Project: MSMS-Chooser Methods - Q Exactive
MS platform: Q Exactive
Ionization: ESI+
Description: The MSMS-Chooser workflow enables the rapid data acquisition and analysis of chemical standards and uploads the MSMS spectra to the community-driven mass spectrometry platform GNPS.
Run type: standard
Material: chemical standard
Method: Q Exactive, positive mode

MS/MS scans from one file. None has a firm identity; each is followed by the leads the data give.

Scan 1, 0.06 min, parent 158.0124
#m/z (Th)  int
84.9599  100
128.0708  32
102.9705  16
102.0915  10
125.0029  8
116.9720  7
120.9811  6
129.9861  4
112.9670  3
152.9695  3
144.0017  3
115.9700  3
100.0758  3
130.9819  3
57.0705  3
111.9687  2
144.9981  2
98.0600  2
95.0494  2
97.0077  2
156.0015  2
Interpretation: Likely calcium adduct ion: CaC4H8NO3+.

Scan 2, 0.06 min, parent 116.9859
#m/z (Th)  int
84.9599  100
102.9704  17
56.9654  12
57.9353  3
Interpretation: Likely inorganic or metal-containing ion.

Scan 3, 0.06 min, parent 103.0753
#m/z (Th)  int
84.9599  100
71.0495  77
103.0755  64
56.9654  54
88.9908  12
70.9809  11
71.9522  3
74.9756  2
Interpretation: Likely formula C5H10O2 ([M+H]+, ion C5H11O2+). Much of the strong signal is not assigned to this ion.

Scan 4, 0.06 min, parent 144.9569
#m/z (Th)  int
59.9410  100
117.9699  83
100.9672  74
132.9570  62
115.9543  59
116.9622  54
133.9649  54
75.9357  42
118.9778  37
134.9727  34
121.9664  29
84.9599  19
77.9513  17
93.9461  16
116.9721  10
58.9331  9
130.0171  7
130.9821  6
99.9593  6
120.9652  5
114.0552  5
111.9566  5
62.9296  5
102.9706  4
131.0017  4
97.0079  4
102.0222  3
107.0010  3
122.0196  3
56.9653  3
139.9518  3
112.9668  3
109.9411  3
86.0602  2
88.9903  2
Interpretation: Likely inorganic or metal-containing ion.

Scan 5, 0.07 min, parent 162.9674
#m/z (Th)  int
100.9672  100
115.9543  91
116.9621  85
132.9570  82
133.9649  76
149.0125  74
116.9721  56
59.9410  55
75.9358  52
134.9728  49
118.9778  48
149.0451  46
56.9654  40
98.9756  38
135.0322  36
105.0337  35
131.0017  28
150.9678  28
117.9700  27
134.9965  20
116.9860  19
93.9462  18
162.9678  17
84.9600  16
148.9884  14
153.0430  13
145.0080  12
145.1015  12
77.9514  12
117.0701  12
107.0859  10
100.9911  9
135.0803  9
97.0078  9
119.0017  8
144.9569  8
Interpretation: Likely inorganic or metal-containing ion.

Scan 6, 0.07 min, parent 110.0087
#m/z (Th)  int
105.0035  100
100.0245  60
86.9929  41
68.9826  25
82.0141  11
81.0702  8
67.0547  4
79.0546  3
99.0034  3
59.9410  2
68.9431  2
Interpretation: Likely magnesium adduct ion: MgC3H4NO2+.

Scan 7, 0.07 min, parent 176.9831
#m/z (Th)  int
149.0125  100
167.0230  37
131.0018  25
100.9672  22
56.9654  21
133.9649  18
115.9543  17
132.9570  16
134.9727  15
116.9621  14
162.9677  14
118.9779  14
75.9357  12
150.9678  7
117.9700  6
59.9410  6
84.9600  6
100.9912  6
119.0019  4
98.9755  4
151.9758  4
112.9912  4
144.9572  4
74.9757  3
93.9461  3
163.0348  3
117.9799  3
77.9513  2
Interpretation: Likely inorganic or metal-containing ion.

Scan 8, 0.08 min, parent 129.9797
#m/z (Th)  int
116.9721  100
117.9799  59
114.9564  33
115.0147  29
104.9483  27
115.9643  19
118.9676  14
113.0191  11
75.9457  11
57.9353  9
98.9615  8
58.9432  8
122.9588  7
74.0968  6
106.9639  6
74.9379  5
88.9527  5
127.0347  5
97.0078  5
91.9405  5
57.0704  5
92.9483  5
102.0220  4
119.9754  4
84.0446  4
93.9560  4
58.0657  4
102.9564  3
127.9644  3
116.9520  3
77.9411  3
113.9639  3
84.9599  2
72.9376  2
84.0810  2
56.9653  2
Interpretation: Likely inorganic or metal-containing ion.

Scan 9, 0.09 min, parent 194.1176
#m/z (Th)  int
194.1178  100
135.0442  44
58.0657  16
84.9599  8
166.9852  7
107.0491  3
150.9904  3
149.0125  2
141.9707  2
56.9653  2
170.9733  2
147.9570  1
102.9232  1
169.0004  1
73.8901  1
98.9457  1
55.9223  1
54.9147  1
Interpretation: Ion formula probably C11H16NO2+. The call may need more than this one scan.
Peak formulas, by exact mass: m/z 194.1178 precursor; m/z 135.0442 C8H7O2+ (loss of C3H9N); m/z 107.0491 C7H7O+ (loss of C4H9NO); m/z 58.0657 C3H8N+

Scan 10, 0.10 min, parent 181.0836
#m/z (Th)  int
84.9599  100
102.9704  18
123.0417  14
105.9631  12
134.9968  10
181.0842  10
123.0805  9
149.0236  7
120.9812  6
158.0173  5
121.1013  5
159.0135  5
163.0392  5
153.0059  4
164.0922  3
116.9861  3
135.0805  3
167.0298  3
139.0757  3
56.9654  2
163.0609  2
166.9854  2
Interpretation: Ion formula probably C8H14NaO3+. The call may need more than this one scan. Much of the strong signal is not assigned to this ion.

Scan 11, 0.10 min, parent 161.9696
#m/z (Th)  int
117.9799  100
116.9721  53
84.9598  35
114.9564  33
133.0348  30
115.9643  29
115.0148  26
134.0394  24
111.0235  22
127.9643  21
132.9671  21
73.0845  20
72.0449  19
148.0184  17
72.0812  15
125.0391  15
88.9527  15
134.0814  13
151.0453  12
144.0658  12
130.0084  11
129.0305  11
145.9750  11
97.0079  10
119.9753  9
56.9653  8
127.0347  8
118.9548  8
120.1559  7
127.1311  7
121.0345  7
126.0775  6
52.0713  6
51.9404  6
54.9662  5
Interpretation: Neutral losses: CO2 to 117.9799, CH2O2 to 115.9643. No formula scored well. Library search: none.

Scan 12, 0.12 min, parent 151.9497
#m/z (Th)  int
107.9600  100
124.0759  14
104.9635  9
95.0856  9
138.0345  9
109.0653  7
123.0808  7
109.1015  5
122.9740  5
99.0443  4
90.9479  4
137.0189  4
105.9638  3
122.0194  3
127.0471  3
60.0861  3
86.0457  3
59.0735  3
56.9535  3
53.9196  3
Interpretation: Neutral losses: CO2 to 107.9600. No formula scored well. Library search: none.

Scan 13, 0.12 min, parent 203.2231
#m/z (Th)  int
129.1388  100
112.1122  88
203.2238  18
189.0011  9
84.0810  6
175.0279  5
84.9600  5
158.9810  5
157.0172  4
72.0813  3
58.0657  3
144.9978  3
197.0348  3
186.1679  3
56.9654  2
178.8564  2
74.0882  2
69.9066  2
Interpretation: Ion formula probably C10H27N4+. The call may need more than this one scan.
Candidates for C10H26N4 [M+H]+, with the chance of each: Spermine, NCCCNCCCCNCCCN, p=0.50; not listed, p=0.50
Peak formulas, by exact mass: m/z 203.2238 precursor; m/z 129.1388 C7H17N2+ (loss of C3H10N2); m/z 84.0810 C5H10N+

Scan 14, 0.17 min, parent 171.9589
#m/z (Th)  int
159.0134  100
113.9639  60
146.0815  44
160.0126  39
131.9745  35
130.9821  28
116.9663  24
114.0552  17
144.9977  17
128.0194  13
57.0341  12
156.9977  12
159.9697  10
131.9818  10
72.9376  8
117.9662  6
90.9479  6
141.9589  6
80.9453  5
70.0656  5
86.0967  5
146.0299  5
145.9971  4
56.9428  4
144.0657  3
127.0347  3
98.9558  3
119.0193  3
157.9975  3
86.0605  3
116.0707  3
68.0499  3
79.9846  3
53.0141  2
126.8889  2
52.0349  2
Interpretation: No formula scored well. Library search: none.

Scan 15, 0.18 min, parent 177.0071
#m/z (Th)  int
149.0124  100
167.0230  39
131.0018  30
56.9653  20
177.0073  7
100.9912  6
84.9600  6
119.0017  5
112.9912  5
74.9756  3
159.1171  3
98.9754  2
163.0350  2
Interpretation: Likely calcium adduct ion: CaC4H9O5+.

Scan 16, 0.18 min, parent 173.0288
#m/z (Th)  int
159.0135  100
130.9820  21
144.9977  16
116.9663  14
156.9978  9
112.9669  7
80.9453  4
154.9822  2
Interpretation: Likely magnesium adduct ion: MgC4H6N4ONa+.
